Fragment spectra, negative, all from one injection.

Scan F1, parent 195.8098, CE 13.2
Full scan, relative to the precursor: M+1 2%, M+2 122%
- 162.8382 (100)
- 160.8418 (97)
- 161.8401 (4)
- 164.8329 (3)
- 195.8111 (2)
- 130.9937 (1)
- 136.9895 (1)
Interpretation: Likely inorganic or metal-containing ion. It comes off at 13.9 min.

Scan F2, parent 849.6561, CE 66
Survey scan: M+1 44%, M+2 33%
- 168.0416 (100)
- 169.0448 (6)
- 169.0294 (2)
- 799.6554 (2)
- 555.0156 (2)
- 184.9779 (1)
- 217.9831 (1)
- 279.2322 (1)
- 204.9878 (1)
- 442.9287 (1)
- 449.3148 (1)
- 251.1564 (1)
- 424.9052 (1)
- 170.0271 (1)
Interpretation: A weak lead: SM 42:1;O2, C47H95N2O6P, [M+Cl]-. It comes off at 14.0 min.

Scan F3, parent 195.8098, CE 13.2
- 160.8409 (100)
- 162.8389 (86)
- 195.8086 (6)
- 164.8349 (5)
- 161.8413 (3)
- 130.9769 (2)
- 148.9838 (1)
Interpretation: Likely inorganic or metal-containing ion. It comes off at 14.1 min.

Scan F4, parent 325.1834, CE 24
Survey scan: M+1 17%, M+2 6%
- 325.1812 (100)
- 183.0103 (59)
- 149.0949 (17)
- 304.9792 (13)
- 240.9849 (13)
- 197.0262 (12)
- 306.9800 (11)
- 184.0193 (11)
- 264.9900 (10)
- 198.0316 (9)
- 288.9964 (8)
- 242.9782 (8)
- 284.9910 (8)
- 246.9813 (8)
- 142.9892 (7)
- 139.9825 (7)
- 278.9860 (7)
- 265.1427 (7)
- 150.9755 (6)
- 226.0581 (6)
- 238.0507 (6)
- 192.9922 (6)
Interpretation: Composition C18H29O3S-; not identified further. A better scan would help confirm this. It comes off at 14.1 min.

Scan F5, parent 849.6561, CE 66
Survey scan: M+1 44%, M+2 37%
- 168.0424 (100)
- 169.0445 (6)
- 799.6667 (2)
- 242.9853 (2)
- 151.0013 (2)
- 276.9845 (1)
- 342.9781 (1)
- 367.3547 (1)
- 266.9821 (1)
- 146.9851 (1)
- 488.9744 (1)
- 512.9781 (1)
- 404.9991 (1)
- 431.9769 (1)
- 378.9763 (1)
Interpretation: A weak lead: SM 42:1;O2, C47H95N2O6P, [M+Cl]-. It comes off at 14.2 min.

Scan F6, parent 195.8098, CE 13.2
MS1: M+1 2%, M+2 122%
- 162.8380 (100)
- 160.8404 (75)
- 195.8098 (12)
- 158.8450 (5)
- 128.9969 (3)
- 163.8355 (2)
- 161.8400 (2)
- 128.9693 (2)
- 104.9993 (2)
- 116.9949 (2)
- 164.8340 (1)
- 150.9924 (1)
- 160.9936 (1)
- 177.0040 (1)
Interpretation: Likely inorganic or metal-containing ion. It comes off at 14.3 min.

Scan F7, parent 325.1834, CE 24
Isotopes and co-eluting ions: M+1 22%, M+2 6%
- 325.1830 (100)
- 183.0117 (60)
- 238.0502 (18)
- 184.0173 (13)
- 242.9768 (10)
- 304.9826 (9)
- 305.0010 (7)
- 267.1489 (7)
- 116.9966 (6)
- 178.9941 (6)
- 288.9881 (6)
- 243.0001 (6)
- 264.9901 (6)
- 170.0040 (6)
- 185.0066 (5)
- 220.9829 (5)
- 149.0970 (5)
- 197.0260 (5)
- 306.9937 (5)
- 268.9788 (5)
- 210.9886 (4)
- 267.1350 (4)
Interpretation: Ion formula probably C18H29O3S-. It comes off at 14.3 min.

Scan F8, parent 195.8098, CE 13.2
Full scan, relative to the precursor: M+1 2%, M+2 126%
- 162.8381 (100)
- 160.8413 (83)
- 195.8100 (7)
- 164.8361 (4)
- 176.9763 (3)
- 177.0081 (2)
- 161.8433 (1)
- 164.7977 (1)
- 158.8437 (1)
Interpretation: Likely inorganic or metal-containing ion. It comes off at 14.4 min.

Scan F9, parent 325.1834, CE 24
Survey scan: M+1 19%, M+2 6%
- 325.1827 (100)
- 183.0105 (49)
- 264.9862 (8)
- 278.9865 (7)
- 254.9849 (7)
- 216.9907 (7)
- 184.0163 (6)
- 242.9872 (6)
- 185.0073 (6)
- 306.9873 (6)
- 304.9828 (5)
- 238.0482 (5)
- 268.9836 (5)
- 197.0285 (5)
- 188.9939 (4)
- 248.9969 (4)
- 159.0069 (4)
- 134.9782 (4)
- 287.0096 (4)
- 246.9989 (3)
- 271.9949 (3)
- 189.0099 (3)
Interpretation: Composition C18H29O3S-; not identified further. A better scan would help confirm this. It comes off at 14.6 min.

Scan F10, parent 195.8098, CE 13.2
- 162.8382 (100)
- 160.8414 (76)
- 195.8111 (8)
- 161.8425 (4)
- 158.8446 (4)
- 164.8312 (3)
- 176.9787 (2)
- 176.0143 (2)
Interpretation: Likely inorganic or metal-containing ion. It comes off at 14.8 min.

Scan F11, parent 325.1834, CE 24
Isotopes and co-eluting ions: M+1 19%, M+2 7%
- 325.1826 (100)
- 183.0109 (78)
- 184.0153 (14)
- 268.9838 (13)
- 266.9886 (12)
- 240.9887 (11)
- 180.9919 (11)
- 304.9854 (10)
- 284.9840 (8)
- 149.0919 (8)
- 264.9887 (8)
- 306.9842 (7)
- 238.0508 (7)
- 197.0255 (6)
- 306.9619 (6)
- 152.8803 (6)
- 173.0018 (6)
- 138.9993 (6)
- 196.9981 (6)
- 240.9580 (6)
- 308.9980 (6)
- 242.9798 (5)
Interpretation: C18H29O3S-; most likely C18H30O3S as [M-H]-. No structure assigned. A better scan would help confirm this. It comes off at 14.8 min.
Assigned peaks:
- m/z 325.1826 C18H29O3S- precursor
- m/z 197.0255 C9H9O3S-
- m/z 183.0109 C8H7O3S-
Candidates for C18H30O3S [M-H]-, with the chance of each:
- Dodecylbenzenesulfonic acid, CCCCCCCCCCCCc1ccc(S(=O)(=O)O)cc1: 0.23
- 4-dodecan-3-ylbenzenesulfonic acid, CCCCCCCCCC(CC)c1ccc(S(=O)(=O)O)cc1: 0.09
- 2-dodecylbenzenesulfonic acid, CCCCCCCCCCCCc1ccccc1S(=O)(=O)O: 0.05
- not listed: 0.63

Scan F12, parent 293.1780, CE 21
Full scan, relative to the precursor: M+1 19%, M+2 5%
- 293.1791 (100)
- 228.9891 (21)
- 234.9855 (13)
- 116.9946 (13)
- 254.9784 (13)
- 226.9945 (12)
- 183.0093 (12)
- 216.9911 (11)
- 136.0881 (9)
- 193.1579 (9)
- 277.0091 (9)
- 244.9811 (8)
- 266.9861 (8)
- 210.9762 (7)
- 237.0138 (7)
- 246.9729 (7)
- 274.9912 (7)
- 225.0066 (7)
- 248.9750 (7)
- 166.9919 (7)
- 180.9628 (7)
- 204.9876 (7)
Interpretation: No confident formula. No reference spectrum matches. It comes off at 14.8 min.

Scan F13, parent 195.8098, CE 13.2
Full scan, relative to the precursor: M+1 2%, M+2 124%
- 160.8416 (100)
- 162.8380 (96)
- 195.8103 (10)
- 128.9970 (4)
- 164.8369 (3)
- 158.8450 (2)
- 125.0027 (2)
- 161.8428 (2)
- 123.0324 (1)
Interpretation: Likely inorganic or metal-containing ion. It comes off at 14.9 min.

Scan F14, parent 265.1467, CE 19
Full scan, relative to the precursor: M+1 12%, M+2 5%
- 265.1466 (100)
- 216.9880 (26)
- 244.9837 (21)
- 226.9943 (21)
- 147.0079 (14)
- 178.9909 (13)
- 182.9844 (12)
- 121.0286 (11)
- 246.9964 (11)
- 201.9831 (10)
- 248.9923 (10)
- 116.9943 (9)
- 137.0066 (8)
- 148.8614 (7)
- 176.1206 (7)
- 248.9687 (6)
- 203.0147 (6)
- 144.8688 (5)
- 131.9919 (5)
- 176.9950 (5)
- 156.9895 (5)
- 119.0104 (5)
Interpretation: No confident formula. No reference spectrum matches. It comes off at 14.9 min.

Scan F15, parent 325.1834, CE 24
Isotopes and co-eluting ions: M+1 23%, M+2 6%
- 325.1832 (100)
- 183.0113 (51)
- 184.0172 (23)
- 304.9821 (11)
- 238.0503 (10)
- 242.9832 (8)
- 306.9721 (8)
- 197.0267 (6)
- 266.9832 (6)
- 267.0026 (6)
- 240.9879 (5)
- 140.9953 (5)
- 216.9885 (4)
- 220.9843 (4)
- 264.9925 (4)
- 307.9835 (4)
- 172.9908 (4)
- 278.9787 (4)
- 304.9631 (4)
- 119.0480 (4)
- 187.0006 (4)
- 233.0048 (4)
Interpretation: Composition C18H29O3S-; not identified further. A better scan would help confirm this. It comes off at 14.9 min.

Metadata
Organism or sample type: Homo sapiens
Mass spectrometer: Agilent 6550 QTOF
Material: follicular fluid
Clinical group: unexplained infertility
Method: RPLC negative mode
This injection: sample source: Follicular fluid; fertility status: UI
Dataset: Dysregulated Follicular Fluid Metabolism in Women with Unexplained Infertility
